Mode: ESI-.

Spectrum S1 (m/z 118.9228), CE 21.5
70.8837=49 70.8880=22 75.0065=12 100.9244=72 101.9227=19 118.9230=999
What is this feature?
Reads as inorganic or metal-containing ion. (p = 0.80) The spectrum may be mixed. RT 1056 s.

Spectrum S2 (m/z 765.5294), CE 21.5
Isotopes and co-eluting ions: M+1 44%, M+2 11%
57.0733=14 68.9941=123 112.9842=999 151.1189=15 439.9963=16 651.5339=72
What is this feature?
Tentative composition C45H72F3O6-. This ion alone may not settle the call. RT 1056 s.

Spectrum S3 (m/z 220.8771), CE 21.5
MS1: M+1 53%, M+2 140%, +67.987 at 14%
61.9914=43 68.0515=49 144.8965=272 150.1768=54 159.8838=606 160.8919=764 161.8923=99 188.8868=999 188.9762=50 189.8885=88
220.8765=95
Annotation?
Reads as inorganic or metal-containing ion. (p = 0.80). RT 1057 s.

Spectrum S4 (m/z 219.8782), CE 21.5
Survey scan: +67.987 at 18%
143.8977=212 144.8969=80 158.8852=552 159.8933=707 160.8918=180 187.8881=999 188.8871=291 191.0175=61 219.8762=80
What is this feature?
Reads as inorganic or metal-containing ion. (p = 0.80). RT 1057 s.

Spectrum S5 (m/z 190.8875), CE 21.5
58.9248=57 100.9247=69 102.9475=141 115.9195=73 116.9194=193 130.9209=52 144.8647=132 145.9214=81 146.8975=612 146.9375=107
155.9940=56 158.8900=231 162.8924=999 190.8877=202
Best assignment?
Reads as inorganic or metal-containing ion. (p = 0.80) The spectrum may be mixed. RT 1057 s.

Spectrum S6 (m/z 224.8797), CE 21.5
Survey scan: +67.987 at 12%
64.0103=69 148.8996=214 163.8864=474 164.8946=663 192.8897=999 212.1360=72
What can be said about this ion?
Reads as inorganic or metal-containing ion. (p = 0.80). RT 1058 s.

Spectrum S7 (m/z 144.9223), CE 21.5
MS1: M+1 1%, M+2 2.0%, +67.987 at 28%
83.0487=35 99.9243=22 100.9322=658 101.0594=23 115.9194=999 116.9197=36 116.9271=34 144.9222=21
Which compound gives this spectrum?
Reads as inorganic or metal-containing ion. (p = 0.80). RT 1058 s.

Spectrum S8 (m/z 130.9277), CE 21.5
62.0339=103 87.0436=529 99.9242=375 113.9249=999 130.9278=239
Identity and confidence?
Reads as inorganic or metal-containing ion. (p = 0.80) The spectrum may be mixed. RT 1059 s.

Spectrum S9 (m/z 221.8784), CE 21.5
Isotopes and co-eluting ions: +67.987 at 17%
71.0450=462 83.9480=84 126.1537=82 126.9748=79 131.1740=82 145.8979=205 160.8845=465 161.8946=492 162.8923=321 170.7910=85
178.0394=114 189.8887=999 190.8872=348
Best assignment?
Reads as inorganic or metal-containing ion. (p = 0.80). RT 1059 s.

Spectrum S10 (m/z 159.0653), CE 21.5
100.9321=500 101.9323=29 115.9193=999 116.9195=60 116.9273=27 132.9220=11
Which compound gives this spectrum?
Reads as inorganic or metal-containing ion. (p = 0.80) The spectrum may be mixed. RT 1059 s.

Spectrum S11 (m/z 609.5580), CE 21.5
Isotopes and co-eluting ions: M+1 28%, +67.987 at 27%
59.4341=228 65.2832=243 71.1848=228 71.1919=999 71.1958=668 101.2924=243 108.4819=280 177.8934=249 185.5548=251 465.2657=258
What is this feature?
Tentative composition C37H73N2O4-. A better scan would help confirm this. Much of the strong signal is not assigned to this ion. RT 1059 s.

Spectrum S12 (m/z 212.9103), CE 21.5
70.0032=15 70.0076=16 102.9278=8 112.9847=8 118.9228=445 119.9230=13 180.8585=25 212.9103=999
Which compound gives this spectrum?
Reads as inorganic or metal-containing ion. (p = 0.80). RT 1060 s.

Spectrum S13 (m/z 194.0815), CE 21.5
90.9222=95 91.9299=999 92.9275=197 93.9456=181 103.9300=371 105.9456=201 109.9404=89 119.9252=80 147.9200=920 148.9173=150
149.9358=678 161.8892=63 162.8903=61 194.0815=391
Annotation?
Reads as inorganic or metal-containing ion. (p = 0.80) The spectrum may be mixed. RT 1060 s.

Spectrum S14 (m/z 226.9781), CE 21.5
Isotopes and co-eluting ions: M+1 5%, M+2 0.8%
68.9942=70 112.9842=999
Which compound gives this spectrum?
Reads as inorganic or metal-containing ion. A better scan would help confirm this. (p = 0.78). RT 1060 s.

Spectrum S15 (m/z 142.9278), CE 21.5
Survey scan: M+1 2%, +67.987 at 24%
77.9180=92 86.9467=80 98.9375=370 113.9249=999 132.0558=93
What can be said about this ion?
Reads as inorganic or metal-containing ion. (p = 0.65). RT 1060 s.

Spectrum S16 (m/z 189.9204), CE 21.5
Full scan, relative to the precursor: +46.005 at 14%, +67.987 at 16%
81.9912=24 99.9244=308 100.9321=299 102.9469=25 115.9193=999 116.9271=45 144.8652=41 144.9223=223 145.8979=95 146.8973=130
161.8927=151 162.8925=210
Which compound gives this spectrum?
Reads as inorganic or metal-containing ion. (p = 0.80). RT 1060 s.

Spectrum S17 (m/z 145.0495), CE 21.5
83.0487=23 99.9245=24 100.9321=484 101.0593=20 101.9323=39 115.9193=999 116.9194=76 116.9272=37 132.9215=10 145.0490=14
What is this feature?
Reads as inorganic or metal-containing ion. (p = 0.80) The spectrum may be mixed. RT 1061 s.

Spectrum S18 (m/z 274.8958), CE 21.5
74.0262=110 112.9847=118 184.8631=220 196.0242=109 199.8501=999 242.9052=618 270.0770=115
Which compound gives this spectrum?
Reads as inorganic or metal-containing ion. (p = 0.80). RT 1061 s.

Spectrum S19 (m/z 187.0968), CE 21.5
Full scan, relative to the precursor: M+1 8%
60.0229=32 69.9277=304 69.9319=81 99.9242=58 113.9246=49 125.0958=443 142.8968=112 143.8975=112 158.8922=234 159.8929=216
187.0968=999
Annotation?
Reads as inorganic or metal-containing ion. (p = 0.80). RT 1061 s.

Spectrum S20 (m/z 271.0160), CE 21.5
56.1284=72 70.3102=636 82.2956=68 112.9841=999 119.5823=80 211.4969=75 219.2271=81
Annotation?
Reads as inorganic or metal-containing ion. A better scan would help confirm this. (p = 0.78). RT 1061 s.

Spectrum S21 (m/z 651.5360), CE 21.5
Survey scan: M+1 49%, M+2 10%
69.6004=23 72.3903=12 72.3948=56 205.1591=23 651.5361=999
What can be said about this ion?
Tentative composition C43H71O4-. A better scan would help confirm this. RT 1062 s.

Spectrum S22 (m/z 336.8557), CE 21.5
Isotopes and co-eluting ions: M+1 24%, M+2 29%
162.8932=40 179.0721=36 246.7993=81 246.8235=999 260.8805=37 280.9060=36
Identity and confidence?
Reads as inorganic or metal-containing ion. A better scan would help confirm this. (p = 0.78). RT 1062 s.

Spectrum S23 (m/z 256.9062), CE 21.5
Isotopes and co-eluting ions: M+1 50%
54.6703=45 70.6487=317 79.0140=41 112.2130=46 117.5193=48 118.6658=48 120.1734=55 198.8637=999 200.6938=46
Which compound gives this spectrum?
Reads as inorganic or metal-containing ion. A better scan would help confirm this. (p = 0.78). RT 1063 s.

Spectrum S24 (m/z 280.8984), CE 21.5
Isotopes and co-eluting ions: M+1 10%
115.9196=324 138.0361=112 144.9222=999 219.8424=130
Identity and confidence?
Reads as inorganic or metal-containing ion. (p = 0.65). RT 1063 s.

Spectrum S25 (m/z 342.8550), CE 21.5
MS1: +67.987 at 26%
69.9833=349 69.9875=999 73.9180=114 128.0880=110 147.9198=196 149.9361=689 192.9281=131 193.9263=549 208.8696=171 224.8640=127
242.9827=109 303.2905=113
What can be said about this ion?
Reads as inorganic or metal-containing ion. A better scan would help confirm this. (p = 0.78). RT 1063 s.

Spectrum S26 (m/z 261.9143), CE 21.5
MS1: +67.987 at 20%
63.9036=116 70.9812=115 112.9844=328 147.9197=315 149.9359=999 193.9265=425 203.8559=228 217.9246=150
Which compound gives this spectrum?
Reads as inorganic or metal-containing ion. (p = 0.80). RT 1063 s.

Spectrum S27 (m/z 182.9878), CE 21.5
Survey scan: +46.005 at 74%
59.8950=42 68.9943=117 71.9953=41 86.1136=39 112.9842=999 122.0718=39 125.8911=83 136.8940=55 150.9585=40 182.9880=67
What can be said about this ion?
Reads as inorganic or metal-containing ion. (p = 0.80). RT 1064 s.

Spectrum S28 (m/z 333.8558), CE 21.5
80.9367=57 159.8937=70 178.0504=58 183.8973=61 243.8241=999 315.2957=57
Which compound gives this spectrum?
Reads as inorganic or metal-containing ion. A better scan would help confirm this. (p = 0.78). RT 1064 s.

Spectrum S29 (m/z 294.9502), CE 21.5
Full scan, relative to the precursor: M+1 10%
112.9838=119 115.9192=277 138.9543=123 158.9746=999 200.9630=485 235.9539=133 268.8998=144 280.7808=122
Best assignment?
Reads as inorganic or metal-containing ion. (p = 0.80). RT 1064 s.

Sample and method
Source: Solanum lycopersicum
Mass spectrometer: Thermo Q Exactive Plus Orbitrap
Strain: Moneymaker
Material: roots
Extract: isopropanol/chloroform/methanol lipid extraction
Treatment: hypoxia (48 h waterlogging)
Method: C30 reversed phase, negative mode
Sample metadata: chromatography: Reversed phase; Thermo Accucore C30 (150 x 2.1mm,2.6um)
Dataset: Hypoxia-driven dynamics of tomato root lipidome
